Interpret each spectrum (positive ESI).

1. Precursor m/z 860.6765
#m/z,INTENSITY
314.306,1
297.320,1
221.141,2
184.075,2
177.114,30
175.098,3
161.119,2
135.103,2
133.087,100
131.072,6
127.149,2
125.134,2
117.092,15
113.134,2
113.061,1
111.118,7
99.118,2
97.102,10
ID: Peaks explained: 177.114 C8H17O4+, 133.087 C6H13O3+. [M+NH4]+ of C44H90O14; a weak lead is CCCCCCCCCCCCCCCCCCOCCOCCOCCOCCOCCOCCOCCOCCOCCOCCOCCOCCOCCO or something close to it. Class: Organooxygen compounds. RT 2803 s.
Structure candidates for C44H90O14 [M+NH4]+, most likely first: CCCCCCCCCCCCCCCCCCOCCOCCOCCOCCOCCOCCOCCOCCOCCOCCOCCOCCOCCO: 0.38; other: 0.62

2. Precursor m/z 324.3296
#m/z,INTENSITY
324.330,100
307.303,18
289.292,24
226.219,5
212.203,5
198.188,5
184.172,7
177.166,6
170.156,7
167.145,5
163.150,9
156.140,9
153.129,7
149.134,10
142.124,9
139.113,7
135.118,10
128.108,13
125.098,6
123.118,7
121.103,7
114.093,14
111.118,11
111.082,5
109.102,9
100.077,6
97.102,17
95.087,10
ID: Fragment formulas: 307.303 C21H39O+, 289.292 C21H37+, 97.102 C7H13+. Likely formula C21H41NO ([M+H]+, ion C21H42NO+). Class: Fatty Acyls. RT 2819 s.

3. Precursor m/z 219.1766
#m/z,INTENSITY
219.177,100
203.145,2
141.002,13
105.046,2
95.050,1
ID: Fragments: 203.145 C14H19O+, 95.050 C6H7O+. Ion formula probably C15H23O+. RT 2820 s.

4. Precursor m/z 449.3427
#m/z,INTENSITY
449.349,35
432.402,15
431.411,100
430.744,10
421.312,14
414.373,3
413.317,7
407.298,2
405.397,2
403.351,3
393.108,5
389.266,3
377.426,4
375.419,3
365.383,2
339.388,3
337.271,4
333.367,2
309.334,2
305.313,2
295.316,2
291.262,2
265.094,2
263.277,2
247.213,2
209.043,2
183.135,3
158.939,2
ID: Ion formula probably C26H45N2O4+. A better scan would help confirm this. Much of the strong signal is not assigned to this ion. RT 2839 s.

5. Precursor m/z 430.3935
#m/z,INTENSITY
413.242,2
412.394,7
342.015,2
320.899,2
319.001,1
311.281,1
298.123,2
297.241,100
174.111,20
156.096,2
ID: Composition C25H52NO4+; not identified further. A better scan would help confirm this. Much of the strong signal is not assigned to this ion. RT 2868 s.

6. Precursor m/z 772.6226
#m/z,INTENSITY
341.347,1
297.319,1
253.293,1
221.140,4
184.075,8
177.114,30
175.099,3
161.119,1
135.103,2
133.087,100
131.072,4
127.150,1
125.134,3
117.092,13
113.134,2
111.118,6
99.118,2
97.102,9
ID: Fragments: 177.114 C8H17O4+, 133.087 C6H13O3+. [M+NH4]+ of C40H82O12; a weak lead is CCCCCCCCCCCCCCCCCCOCCOCCOCCOCCOCCOCCOCCOCCOCCOCCOCCO or something close to it. Class: Organooxygen compounds. RT 2879 s.
Structure candidates for C40H82O12 [M+NH4]+, most likely first: CCCCCCCCCCCCCCCCCCOCCOCCOCCOCCOCCOCCOCCOCCOCCOCCOCCO: 0.36; other: 0.64

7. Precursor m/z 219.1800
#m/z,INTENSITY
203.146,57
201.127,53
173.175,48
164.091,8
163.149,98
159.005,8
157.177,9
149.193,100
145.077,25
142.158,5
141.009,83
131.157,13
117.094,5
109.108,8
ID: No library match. No confident formula. Neutral losses: CH2O2 to 173.175. RT 2882 s.

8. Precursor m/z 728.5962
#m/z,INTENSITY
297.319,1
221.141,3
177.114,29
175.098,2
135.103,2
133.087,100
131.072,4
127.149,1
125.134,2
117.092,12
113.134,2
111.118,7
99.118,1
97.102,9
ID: Main product ions: 117.092 C6H13O2+, 111.118 C8H15+, 97.102 C7H13+. [M+NH4]+ of C38H78O11; a weak lead is CCCCCCCCCCCCCCCCCCOCCOCCOCCOCCOCCOCCOCCOCCOCCOCCO or something close to it. Class: Organooxygen compounds. RT 2922 s.
Structure candidates for C38H78O11 [M+NH4]+, most likely first: CCCCCCCCCCCCCCCCCCOCCOCCOCCOCCOCCOCCOCCOCCOCCOCCO: 0.37; other: 0.63

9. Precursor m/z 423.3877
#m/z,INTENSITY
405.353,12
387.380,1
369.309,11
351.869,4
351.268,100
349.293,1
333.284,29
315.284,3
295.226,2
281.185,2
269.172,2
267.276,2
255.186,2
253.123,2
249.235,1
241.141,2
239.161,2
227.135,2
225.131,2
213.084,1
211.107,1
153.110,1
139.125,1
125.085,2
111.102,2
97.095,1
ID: Ion formula probably C27H51O3+. A better scan would help confirm this. Much of the strong signal is not assigned to this ion. RT 2944 s.

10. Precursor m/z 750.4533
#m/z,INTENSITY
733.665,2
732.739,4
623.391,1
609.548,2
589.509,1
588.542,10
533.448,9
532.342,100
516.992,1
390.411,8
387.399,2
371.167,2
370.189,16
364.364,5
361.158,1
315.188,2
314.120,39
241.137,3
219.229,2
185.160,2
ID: Likely formula C44H61N3O6 ([M+Na]+, ion C44H61N3NaO6+). A better scan would help confirm this. RT 2946 s.
Structure candidates for C44H61N3O6 [M+Na]+, most likely first: CC(C)(C)c1cc(Cn2c(=O)n(Cc3cc(C(C)(C)C)c(O)c(C(C)(C)C)c3)c(=O)n(Cc3cc(C(C)(C)C)c(O)c(C(C)(C)C)c3)c2=O)ccc1O: 0.17; other: 0.83

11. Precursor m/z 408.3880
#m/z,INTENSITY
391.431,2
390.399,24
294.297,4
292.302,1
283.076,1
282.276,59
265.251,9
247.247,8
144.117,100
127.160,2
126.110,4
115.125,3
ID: Composition C26H50NO2+; not identified further. A better scan would help confirm this. RT 3037 s.

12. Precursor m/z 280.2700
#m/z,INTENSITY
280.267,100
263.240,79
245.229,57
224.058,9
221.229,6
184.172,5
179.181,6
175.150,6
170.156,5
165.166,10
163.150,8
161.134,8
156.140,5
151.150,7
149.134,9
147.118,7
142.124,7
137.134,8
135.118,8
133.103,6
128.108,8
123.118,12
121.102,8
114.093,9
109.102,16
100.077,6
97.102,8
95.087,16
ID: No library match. No confident formula. RT 3082 s.

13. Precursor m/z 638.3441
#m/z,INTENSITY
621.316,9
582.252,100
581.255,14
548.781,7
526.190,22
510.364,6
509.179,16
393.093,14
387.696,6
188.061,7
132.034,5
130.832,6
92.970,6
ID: Ion formula probably C33H54NO7P2+. This ion alone may not settle the call. Much of the strong signal is not assigned to this ion. RT 3092 s.

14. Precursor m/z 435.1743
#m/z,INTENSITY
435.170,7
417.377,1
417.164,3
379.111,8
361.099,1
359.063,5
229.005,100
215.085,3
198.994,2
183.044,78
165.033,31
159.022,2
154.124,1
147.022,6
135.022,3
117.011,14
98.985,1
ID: Peaks explained: 379.111 C15H25O7P2+, 165.033 C5H10O4P+, 147.022 C5H8O3P+. Likely formula C19H32O7P2 ([M+H]+, ion C19H33O7P2+). RT 3117 s.
Structure candidates for C19H32O7P2 [M+H]+, most likely first: CC(C)(C)c1ccc(OP2OCC(CO)(COP(O)O)CO2)c(C(C)(C)C)c1 (in silico): 0.18; other: 0.82

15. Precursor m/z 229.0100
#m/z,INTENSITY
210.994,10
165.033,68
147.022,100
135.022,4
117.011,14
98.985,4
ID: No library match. Tentative formulas, best first: C7H5N2O7+ 0.49. RT 3118 s.

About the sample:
Source: Mus musculus
MS platform: LTQ Orbitrap Velos
Preparation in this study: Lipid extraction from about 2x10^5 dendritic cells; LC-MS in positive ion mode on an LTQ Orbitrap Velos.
Sample metadata: material: dendritic cells; treatment: West Nile virus wild type (WNV-NY); time: 4 h; method: lipidomics, positive mode, LTQ Orbitrap Velos
Title: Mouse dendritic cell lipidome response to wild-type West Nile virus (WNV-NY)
